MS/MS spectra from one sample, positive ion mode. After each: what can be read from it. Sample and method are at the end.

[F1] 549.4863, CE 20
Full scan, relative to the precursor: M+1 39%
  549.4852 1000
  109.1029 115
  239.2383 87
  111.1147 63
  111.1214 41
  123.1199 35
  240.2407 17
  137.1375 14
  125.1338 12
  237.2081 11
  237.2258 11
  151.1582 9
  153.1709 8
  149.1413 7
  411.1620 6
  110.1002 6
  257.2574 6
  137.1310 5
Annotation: Tentative composition C35H65O4+. A better scan would help confirm this. Observed at 3.9 min.

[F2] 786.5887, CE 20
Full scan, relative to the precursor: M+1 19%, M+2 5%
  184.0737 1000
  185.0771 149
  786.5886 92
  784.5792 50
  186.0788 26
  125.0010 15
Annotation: Likely the lipid PC 36:3 (C44H82NO8P, [M+H]+). What was isolated is the M+2 isotope of that ion. Observed at 4.3 min.

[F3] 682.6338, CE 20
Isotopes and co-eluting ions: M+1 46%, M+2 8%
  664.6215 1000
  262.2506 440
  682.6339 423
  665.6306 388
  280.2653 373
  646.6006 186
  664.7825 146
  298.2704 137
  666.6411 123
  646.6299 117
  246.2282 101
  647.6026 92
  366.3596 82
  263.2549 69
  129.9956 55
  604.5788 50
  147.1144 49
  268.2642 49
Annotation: Likely formula C42H83NO5 ([M+H]+, ion C42H84NO5+). A better scan would help confirm this. Observed at 5.7 min.
Annotated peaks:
  m/z 268.2642 C17H34NO+
  m/z 280.2653 C18H34NO+
  m/z 664.6215 C42H82NO4+ (loss of H2O)
  m/z 682.6339 C42H84NO5+ (precursor)

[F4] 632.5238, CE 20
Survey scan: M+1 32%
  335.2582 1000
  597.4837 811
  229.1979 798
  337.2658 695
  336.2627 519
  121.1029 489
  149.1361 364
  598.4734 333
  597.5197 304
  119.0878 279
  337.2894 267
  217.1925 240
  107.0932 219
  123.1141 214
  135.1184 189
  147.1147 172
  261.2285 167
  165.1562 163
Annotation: Tentative composition C39H70NO5+. Observed at 4.6 min.

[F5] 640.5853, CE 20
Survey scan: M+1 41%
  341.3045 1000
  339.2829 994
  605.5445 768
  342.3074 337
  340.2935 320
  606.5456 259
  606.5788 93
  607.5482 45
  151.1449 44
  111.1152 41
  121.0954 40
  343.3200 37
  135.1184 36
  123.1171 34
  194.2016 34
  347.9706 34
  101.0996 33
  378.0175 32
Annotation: Composition C39H78NO5+; not identified further. A better scan would help confirm this. Observed at 5.9 min.

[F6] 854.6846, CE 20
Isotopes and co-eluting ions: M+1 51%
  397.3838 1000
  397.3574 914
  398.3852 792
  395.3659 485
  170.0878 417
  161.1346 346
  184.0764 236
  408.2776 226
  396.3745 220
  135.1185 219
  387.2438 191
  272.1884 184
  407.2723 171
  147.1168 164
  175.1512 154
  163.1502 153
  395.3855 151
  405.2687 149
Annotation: Tentative composition C53H92NO7+. Observed at 5.7 min.
Annotated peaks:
  m/z 147.1168 C11H15+
  m/z 184.0764 C12H10NO+
  m/z 395.3659 C29H47+
  m/z 395.3855 C26H51O2+
  m/z 397.3838 C29H49+
  m/z 407.2723 C31H35+
  m/z 408.2776 C23H38NO5+

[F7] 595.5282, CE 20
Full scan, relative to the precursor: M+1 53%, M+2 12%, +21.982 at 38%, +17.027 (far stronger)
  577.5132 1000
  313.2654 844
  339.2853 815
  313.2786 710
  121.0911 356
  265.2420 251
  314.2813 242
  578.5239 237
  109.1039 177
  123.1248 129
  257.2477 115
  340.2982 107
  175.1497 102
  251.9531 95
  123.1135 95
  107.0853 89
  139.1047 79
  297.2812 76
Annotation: Composition C37H71O5+; not identified further. Much of the strong signal is not assigned to this ion. Observed at 5.4 min.

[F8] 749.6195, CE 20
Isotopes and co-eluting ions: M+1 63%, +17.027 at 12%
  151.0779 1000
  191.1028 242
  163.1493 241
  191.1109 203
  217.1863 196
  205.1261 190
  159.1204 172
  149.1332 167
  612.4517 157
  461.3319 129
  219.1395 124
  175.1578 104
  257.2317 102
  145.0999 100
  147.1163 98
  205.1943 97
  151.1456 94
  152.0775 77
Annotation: Tentative composition C53H81O2+. A better scan would help confirm this. Much of the strong signal is not assigned to this ion. Observed at 5.5 min.

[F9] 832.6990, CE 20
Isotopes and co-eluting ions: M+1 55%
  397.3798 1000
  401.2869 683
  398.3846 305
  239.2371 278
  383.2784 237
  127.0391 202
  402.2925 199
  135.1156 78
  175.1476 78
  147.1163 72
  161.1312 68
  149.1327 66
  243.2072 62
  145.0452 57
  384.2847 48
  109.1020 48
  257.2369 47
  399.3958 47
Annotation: Likely formula C51H90O7 ([M+NH4]+, ion C51H94NO7+). Class: Steroids and steroid derivatives. Observed at 6.2 min.
Possible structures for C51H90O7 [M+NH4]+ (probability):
  Sitoindoside I, CCCCCCCCCCCCCCCC(=O)OCC1OC(OC2CCC3(C)C(=CCC4C3CCC3(C)C(C(C)CCC(CC)C(C)C)CCC43)C2)C(O)C(O)C1O (0.07)
  CCCCCCCCCCCCCCCC(=O)OC1C(OC2CCC3(C)C(=CCC4C3CCC3(C)C(C(C)CCC(CC)C(C)C)CCC43)C2)OC(CO)C(O)C1O (0.04)
  not listed (0.89)
Annotated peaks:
  m/z 109.1020 C8H13+
  m/z 127.0391 C6H7O3+
  m/z 135.1156 C10H15+
  m/z 147.1163 C11H15+
  m/z 149.1327 C11H17+
  m/z 175.1476 C13H19+
  m/z 239.2371 C16H31O+
  m/z 383.2784 C22H39O5+
  m/z 397.3798 C29H49+
  m/z 399.3958 C29H51+

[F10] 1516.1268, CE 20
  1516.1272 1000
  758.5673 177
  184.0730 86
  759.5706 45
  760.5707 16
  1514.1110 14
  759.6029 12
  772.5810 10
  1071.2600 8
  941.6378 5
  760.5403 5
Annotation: Composition C84H161N2O16P2+; not identified further. Another ion of the same compound would help confirm this. Observed at 4.2 min.

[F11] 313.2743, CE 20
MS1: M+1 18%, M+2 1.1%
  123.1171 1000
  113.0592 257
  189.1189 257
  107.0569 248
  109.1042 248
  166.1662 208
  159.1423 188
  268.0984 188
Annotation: Composition C19H37O3+; not identified further. May be an in-source fragment. Much of the strong signal is not assigned to this ion. Observed at 5.1 min.

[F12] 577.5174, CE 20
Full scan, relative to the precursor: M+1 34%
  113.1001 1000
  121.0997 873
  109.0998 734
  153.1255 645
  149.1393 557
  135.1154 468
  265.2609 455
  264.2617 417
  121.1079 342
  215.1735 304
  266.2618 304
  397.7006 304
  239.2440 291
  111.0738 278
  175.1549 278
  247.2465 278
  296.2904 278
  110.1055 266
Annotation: Tentative composition C37H69O4+. Observed at 5.4 min.

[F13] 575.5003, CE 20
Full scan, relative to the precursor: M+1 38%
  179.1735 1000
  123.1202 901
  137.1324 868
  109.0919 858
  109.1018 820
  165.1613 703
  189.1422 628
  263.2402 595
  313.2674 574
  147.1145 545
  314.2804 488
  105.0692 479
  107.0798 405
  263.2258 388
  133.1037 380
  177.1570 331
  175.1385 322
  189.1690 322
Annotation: Tentative composition C37H67O4+. A better scan would help confirm this. Observed at 5.1 min.

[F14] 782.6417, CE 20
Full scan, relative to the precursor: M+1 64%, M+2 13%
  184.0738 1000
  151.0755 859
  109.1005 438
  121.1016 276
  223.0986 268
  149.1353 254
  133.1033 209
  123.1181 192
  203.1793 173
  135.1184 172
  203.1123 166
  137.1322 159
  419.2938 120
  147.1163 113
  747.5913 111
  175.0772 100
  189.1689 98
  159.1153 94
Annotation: Low-mass fragments fit 137.1322 C10H17+, 123.1181 C9H15+, 121.1016 C9H13+. Observed at 6.2 min.

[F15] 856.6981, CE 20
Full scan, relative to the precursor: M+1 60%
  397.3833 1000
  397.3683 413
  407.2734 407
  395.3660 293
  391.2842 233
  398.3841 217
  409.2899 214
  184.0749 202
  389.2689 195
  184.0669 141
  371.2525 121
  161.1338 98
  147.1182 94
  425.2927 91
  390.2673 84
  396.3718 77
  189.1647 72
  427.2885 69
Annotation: Composition C53H94NO7+; not identified further. Class: Steroids and steroid derivatives. A better scan would help confirm this. Observed at 6.0 min.
Annotated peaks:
  m/z 161.1338 C12H17+
  m/z 184.0749 C12H10NO+
  m/z 189.1647 C14H21+
  m/z 389.2689 C24H37O4+
  m/z 391.2842 C24H39O4+
  m/z 395.3660 C29H47+
  m/z 397.3683 C25H49O3+
  m/z 397.3833 C29H49+
  m/z 407.2734 C31H35+
  m/z 409.2899 C31H37+

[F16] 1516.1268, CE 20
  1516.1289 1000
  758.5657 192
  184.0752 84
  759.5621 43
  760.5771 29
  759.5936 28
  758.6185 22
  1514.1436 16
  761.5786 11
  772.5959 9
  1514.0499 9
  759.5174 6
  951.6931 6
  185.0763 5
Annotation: Composition C84H161N2O16P2+; not identified further. Another ion of the same compound would help confirm this. Observed at 4.2 min.

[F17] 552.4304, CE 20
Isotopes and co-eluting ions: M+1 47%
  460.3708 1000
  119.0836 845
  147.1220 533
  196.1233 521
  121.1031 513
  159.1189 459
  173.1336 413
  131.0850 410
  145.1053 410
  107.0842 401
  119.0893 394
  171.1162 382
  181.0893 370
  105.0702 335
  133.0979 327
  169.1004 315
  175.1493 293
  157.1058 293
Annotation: Low-mass fragments fit 173.1336 C13H17+, 105.0702 C8H9+. Observed at 5.3 min.

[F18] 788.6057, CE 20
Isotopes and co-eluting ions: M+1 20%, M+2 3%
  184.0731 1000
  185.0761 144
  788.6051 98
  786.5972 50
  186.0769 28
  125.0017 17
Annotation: Composition C44H85NO8P+; not identified further. What was isolated is the M+2 isotope of that ion. Observed at 4.6 min.

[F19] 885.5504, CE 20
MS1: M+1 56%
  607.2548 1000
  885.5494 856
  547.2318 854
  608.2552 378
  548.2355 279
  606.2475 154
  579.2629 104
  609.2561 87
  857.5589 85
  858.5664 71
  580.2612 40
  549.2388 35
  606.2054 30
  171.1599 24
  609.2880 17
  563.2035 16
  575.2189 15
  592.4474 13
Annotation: Likely formula C55H72N4O6 ([M+H]+, ion C55H73N4O6+). Class: Tetrapyrroles and derivatives. Observed at 5.2 min.
Possible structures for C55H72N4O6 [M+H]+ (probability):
  C=CC1=C(C)C2=NC1=CC1=NC(=C(CC)C1=CO)C=c1[nH]c3c(c1C)C(=O)C(C(=O)OC)C=3C1=NC(=C2)C(C)C1CCC(=O)OCC=C(C)CCCC(C)CCCC(C)CCCC(C)C (0.30)
  C=CC1=C(C)C2=NC1=CC1=NC(=CC3=NC4=C(C5=NC(=C2)C(C)C5CCC(=O)OCC=C(C)CCCC(C)CCCC(C)CCCC(C)C)C(O)(C(=O)OC)C(=O)C4=C3C)C(CC)=C1C (0.07)
  C=CC1=C2C=C3N=C(C=c4[nH]c5c(c4C)C(=O)C(C(=O)OC)C=5C4=NC(=CC(=N2)C1=CO)C(C)C4CCC(=O)OCC=C(C)CCCC(C)CCCC(C)CCCC(C)C)C(CC)=C3C (0.04)
  not listed (0.59)
Annotated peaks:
  m/z 547.2318 C33H31N4O4+
  m/z 579.2629 C34H35N4O5+
  m/z 607.2548 C35H35N4O6+
  m/z 857.5589 C54H73N4O5+ (loss of CO)
  m/z 885.5494 C55H73N4O6+ (precursor)

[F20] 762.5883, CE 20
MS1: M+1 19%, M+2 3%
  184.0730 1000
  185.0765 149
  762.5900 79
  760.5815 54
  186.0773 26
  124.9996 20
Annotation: Likely the lipid PC 34:1 (C42H82NO8P, [M+H]+). What was isolated is the M+2 isotope of that ion. Observed at 4.4 min.

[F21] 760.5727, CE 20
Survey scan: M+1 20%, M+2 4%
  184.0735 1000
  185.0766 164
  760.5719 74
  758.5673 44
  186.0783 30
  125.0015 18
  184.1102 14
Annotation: Likely the lipid PC 34:2 (C42H80NO8P, [M+H]+). What was isolated is the M+2 isotope of that ion. Observed at 4.2 min.

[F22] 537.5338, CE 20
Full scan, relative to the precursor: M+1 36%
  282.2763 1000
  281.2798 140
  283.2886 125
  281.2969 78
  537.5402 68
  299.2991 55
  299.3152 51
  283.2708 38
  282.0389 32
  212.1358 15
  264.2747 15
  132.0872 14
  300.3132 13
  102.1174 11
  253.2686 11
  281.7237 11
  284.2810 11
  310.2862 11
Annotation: Composition C34H69N2O2+; not identified further. A better scan would help confirm this. Much of the strong signal is not assigned to this ion. Observed at 4.7 min.

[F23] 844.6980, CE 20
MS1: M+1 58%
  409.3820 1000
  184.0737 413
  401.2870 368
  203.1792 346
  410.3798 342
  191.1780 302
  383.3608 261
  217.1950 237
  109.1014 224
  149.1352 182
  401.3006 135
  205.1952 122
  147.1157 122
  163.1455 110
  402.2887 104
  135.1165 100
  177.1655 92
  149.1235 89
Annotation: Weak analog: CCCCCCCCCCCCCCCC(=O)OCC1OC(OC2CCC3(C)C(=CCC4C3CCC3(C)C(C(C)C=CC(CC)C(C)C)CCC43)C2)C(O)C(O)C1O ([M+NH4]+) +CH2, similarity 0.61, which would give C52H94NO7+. Low-mass fragments fit 135.1165 C10H15+, 109.1014 C8H13+. Observed at 6.1 min.

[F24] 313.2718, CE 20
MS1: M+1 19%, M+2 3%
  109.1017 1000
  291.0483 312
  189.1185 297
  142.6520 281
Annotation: Tentative composition C19H37O3+. May be an in-source fragment. Observed at 5.4 min.
Annotated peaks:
  m/z 109.1017 C8H13+

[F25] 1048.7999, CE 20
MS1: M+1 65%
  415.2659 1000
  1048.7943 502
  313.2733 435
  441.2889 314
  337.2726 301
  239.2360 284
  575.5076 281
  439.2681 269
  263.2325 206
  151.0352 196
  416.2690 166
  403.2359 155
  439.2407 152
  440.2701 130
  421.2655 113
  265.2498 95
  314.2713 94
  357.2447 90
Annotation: Composition C61H110NO12+; not identified further. A better scan would help confirm this. Observed at 6.2 min.
Annotated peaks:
  m/z 239.2360 C16H31O+
  m/z 313.2733 C19H37O3+
  m/z 314.2713 C18H36NO3+
  m/z 337.2726 C21H37O3+
  m/z 439.2407 C34H31+
  m/z 439.2681 C24H39O7+
  m/z 1048.7943 C61H110NO12+ (precursor)

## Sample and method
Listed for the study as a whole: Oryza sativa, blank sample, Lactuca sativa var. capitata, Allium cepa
Acquired on: Waters Xevo G2 Q-Tof
Sample: tissue: leaf, stem; growth med: soil (promix and vermiculite); organism: Basella alba
Data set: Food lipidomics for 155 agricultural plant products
